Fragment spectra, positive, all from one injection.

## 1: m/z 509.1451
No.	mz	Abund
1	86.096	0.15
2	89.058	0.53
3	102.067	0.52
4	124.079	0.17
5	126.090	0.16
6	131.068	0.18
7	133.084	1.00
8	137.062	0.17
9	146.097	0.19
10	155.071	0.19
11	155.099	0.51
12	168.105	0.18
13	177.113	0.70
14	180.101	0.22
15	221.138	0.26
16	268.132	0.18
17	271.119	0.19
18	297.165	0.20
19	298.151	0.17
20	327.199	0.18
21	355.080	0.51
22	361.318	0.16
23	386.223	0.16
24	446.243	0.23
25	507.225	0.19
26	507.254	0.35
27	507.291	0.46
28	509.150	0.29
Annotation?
Fragments with one fitting formula: 89.058 C4H9O2+, 86.096 C5H12N+. Elutes at 3.7 min.

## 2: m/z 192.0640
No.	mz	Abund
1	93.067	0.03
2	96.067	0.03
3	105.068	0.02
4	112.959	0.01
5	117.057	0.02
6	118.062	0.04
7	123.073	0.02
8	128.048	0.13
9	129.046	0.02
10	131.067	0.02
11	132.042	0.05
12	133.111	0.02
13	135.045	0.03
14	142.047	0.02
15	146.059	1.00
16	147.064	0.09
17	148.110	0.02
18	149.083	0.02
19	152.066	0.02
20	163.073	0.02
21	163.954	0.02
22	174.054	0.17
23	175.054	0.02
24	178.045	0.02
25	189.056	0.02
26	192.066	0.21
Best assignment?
Precursor loses CH2O2 + H2O to 128.048. Fragments with one fitting formula: 128.048 C9H6N+. Elutes at 2.2 min.

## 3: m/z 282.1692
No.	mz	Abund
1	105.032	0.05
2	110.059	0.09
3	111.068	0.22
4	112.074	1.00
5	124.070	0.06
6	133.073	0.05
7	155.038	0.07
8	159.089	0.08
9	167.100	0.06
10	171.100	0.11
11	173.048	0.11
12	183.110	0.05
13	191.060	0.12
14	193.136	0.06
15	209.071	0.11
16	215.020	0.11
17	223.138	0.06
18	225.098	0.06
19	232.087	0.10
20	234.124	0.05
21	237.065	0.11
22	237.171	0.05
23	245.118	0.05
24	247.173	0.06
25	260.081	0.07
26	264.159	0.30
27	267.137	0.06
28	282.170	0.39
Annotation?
C15H24NO4+; most likely C15H23NO4 as [M+H]+. No structure assigned. Elutes at 3.3 min.

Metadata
Sample origin: Homo sapiens
Mass spectrometer: maXis
Material: feces
Dataset: Danone fermentation study
